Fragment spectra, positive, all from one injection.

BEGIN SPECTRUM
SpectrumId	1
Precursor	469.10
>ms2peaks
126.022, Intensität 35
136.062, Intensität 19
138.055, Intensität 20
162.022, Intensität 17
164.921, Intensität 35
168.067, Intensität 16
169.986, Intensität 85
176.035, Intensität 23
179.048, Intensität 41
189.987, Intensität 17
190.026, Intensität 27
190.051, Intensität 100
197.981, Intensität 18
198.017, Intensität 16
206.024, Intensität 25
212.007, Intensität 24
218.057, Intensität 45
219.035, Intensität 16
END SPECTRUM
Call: Low-mass fragments fit 136.062 C5H6N5+. Possible markers: 136.062 (protonated adenine). RT = 3.1 min

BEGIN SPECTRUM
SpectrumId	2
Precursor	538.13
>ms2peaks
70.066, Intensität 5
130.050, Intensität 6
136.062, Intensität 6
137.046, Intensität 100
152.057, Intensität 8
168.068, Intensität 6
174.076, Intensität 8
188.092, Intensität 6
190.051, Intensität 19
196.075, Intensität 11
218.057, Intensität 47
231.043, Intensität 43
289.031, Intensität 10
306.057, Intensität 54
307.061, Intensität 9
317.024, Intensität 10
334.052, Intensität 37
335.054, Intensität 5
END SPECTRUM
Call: Low-mass fragments fit 137.046 C5H5N4O+, 136.062 C5H6N5+, 130.050 C5H8NO3+. RT = 3.0 min

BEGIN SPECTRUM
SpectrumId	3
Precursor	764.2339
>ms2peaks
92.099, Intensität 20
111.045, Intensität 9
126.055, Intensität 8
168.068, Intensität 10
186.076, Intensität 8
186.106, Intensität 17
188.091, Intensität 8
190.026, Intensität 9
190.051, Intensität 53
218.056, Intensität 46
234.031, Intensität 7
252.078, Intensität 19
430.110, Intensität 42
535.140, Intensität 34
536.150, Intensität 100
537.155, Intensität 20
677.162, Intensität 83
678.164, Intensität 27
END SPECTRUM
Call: Low-mass fragments fit 126.055 C6H8NO2+, 111.045 C6H7O2+. RT = 3.0 min

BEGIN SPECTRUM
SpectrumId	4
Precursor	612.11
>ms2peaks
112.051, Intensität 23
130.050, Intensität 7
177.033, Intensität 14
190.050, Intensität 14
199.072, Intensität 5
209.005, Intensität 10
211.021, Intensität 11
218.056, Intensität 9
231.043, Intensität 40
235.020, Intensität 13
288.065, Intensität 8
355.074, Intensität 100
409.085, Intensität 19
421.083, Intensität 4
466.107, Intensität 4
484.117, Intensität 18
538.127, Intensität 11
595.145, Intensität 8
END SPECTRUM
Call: Low-mass fragments fit 130.050 C5H8NO3+, 112.051 C4H6N3O+. RT = 3.0 min

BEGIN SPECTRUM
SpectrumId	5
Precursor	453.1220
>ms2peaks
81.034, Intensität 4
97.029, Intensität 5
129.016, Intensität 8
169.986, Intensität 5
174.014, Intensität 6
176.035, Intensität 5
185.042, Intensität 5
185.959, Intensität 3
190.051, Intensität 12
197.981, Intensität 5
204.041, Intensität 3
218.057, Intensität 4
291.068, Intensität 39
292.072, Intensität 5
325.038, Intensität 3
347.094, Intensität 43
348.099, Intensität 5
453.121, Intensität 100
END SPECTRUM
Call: Low-mass fragments fit 97.029 C5H5O2+, 81.034 C5H5O+. RT = 3.1 min

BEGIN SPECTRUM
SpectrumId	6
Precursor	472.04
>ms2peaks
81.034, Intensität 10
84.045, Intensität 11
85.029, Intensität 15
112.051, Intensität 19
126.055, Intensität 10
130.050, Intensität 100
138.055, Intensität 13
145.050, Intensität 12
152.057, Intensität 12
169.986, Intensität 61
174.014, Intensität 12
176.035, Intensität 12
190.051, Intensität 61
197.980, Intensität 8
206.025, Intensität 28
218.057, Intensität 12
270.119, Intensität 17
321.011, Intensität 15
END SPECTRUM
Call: Low-mass fragments fit 138.055 C7H8NO2+, 130.050 C5H8NO3+, 126.055 C6H8NO2+, 112.051 C4H6N3O+, 85.029 C4H5O2+, 84.045 C4H6NO+, 81.034 C5H5O+. RT = 3.1 min

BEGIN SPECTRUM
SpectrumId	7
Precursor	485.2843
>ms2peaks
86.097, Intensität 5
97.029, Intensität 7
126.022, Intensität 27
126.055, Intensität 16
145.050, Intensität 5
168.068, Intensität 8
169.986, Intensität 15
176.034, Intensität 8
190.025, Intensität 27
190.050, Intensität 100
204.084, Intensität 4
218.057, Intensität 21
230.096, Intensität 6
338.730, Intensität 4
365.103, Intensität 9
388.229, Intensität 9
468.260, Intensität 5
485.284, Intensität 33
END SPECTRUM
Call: Low-mass fragments fit 126.055 C6H8NO2+, 97.029 C5H5O2+. RT = 3.2 min

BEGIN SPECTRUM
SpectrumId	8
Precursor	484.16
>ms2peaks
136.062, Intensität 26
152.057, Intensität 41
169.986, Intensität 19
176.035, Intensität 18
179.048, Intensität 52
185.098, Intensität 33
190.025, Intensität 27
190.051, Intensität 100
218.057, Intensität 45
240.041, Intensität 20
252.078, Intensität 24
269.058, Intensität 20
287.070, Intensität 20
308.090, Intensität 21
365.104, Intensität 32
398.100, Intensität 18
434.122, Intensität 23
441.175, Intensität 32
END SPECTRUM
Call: Low-mass fragments fit 136.062 C5H6N5+. Possible markers: 136.062 (protonated adenine). RT = 3.0 min

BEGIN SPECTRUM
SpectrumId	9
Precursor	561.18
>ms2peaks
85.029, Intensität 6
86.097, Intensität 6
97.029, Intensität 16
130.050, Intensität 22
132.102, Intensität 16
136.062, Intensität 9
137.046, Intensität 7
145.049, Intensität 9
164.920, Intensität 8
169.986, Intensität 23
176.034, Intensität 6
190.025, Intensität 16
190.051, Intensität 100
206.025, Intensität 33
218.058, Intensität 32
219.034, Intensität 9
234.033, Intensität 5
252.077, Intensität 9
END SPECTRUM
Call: Low-mass fragments fit 137.046 C5H5N4O+, 130.050 C5H8NO3+, 97.029 C5H5O2+, 86.097 C5H12N+, 85.029 C4H5O2+. RT = 3.1 min

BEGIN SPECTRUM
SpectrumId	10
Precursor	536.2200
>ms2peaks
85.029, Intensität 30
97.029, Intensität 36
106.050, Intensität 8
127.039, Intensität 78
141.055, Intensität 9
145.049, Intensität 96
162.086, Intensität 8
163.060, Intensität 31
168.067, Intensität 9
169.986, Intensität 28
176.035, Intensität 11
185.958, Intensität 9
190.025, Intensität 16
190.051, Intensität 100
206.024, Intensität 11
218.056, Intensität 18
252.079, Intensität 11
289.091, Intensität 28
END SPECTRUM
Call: Low-mass fragments fit 141.055 C7H9O3+, 127.039 C6H7O3+, 106.050 C3H8NO3+, 97.029 C5H5O2+, 85.029 C4H5O2+. RT = 3.2 min

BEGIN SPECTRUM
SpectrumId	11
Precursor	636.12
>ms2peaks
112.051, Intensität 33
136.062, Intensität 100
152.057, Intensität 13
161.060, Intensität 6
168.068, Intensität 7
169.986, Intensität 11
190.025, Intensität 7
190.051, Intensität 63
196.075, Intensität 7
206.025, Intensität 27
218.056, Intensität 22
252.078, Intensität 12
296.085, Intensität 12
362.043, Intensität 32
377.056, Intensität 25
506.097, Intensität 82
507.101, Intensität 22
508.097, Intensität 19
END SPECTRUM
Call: Low-mass fragments fit 136.062 C5H6N5+, 112.051 C4H6N3O+. Possible markers: 136.062 (protonated adenine). RT = 3.1 min

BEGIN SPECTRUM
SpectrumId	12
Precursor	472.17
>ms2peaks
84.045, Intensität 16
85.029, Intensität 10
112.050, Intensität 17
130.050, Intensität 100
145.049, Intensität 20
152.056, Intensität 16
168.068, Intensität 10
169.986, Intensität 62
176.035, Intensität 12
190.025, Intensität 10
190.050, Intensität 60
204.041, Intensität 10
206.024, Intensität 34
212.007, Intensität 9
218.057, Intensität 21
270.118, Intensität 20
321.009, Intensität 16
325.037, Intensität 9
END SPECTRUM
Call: Low-mass fragments fit 130.050 C5H8NO3+, 112.050 C4H6N3O+, 85.029 C4H5O2+, 84.045 C4H6NO+. Possible markers: 84.045 (glutamate or glutamine fragment). RT = 3.1 min

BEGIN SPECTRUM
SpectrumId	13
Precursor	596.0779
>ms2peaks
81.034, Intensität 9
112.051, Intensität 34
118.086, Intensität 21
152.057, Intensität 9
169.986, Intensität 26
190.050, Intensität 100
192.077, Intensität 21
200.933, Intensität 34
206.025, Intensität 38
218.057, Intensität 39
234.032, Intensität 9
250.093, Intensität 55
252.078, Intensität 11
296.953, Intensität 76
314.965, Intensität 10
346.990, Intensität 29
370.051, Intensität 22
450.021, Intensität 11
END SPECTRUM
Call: Low-mass fragments fit 118.086 C5H12NO2+, 112.051 C4H6N3O+, 81.034 C5H5O+. RT = 3.1 min

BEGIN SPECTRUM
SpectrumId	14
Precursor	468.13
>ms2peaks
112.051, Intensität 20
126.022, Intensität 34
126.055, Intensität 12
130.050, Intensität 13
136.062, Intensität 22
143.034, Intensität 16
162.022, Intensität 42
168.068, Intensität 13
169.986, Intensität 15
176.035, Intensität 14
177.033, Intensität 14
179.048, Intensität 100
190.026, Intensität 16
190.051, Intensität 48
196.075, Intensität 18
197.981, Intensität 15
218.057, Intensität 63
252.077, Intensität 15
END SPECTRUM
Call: Low-mass fragments fit 143.034 C6H7O4+, 136.062 C5H6N5+, 130.050 C5H8NO3+, 126.055 C6H8NO2+, 112.051 C4H6N3O+. Possible markers: 136.062 (protonated adenine). RT = 3.0 min

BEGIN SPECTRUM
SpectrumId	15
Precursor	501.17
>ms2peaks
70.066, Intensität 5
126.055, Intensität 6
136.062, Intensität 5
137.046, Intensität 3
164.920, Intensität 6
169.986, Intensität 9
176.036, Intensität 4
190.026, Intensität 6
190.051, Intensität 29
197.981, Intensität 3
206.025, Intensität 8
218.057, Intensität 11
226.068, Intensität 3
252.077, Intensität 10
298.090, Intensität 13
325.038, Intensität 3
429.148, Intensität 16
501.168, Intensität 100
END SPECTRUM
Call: Low-mass fragments fit 137.046 C5H5N4O+, 136.062 C5H6N5+, 126.055 C6H8NO2+, 70.066 C4H8N+. Possible markers: 136.062 (protonated adenine), 70.066 (proline immonium). RT = 3.1 min

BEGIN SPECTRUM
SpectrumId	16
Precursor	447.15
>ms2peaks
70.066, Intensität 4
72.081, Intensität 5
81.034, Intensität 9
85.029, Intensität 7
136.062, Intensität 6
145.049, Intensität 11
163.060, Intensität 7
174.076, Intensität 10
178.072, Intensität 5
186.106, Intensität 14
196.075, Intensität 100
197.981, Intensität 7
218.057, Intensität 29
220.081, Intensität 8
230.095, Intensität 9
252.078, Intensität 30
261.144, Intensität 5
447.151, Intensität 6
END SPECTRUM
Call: Low-mass fragments fit 136.062 C5H6N5+, 85.029 C4H5O2+, 81.034 C5H5O+. RT = 3.0 min

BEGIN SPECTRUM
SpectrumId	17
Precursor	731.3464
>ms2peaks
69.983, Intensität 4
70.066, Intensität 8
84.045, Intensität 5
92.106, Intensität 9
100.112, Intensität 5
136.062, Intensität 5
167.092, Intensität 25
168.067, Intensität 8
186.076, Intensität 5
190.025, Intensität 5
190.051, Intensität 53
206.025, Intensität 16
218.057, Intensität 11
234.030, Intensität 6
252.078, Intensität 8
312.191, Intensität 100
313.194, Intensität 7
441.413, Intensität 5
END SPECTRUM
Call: Low-mass fragments fit 167.092 C6H15O5+, 136.062 C5H6N5+, 70.066 C4H8N+. RT = 3.1 min

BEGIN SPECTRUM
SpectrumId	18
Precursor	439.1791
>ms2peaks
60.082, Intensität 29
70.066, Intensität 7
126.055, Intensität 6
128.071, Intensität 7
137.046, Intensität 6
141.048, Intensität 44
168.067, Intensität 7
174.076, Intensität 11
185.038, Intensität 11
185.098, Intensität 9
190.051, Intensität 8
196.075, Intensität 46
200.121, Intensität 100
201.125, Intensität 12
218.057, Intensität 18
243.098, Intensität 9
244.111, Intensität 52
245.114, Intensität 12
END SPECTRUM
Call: Low-mass fragments fit 168.067 C8H10NO3+, 137.046 C5H5N4O+, 128.071 C6H10NO2+, 126.055 C6H8NO2+. RT = 3.0 min

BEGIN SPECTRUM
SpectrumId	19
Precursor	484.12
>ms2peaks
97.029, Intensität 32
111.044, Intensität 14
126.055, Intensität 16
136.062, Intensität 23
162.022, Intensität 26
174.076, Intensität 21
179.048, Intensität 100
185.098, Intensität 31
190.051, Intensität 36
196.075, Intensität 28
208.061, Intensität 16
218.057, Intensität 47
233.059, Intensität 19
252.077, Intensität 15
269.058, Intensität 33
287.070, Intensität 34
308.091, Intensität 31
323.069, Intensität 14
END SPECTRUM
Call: Low-mass fragments fit 126.055 C6H8NO2+, 111.044 C6H7O2+, 97.029 C5H5O2+. RT = 3.0 min

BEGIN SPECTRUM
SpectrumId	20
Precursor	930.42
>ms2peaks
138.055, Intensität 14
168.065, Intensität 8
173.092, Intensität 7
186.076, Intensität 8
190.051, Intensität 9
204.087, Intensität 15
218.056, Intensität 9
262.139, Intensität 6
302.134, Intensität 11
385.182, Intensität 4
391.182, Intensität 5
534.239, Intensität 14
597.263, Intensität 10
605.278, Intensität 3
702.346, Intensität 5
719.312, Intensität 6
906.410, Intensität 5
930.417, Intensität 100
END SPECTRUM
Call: Low-mass fragments fit 173.092 C7H13N2O3+. RT = 3.0 min

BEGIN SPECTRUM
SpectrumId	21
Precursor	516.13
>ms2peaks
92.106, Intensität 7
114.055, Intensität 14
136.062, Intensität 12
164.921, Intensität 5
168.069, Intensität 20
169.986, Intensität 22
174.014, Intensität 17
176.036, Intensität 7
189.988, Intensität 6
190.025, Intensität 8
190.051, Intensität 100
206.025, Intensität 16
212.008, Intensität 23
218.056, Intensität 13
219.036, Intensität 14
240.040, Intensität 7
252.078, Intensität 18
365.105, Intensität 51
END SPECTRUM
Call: Low-mass fragments fit 136.062 C5H6N5+, 114.055 C5H8NO2+. RT = 3.1 min

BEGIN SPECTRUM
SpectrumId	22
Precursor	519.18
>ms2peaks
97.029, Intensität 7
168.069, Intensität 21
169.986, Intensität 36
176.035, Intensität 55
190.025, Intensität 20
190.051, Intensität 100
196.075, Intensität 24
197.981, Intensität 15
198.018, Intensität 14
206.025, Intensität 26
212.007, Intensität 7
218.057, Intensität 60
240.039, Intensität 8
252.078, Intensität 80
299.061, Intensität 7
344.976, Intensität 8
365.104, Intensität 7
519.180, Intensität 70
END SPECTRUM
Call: Low-mass fragments fit 97.029 C5H5O2+. RT = 3.1 min

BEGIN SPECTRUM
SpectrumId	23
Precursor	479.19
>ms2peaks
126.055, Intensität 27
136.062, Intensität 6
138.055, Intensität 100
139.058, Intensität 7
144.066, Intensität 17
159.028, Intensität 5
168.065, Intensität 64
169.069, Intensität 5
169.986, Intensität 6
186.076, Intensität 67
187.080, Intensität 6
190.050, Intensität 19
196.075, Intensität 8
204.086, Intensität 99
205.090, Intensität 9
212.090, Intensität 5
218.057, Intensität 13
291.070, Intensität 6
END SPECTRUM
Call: Low-mass fragments fit 144.066 C6H10NO3+, 138.055 C7H8NO2+, 136.062 C5H6N5+, 126.055 C6H8NO2+. RT = 3.0 min

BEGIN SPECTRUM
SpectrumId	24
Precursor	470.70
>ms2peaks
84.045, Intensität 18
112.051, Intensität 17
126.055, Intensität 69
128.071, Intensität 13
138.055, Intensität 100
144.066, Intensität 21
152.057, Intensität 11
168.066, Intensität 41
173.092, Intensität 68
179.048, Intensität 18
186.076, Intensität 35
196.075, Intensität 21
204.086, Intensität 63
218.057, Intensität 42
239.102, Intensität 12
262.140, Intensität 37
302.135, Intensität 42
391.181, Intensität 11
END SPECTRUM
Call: Low-mass fragments fit 173.092 C7H13N2O3+, 168.066 C8H10NO3+, 144.066 C6H10NO3+, 138.055 C7H8NO2+, 128.071 C6H10NO2+, 126.055 C6H8NO2+, 112.051 C4H6N3O+, 84.045 C4H6NO+. Possible markers: 84.045 (glutamate or glutamine fragment). RT = 3.0 min

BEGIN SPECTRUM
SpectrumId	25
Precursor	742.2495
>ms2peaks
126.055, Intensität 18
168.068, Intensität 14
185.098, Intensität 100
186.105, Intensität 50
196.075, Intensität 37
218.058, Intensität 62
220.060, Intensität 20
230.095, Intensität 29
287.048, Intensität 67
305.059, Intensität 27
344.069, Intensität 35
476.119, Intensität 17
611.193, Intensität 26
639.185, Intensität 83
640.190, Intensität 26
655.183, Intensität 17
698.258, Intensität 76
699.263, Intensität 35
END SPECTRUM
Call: Low-mass fragments fit 126.055 C6H8NO2+. RT = 3.0 min

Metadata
Source: Theonella swinhoei
Mass spectrometer: Q Exactive
Preparation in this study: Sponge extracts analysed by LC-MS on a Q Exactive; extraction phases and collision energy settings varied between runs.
Sample: material: sponge tissue
Data set: Theonella swinhoei (white chemotype)
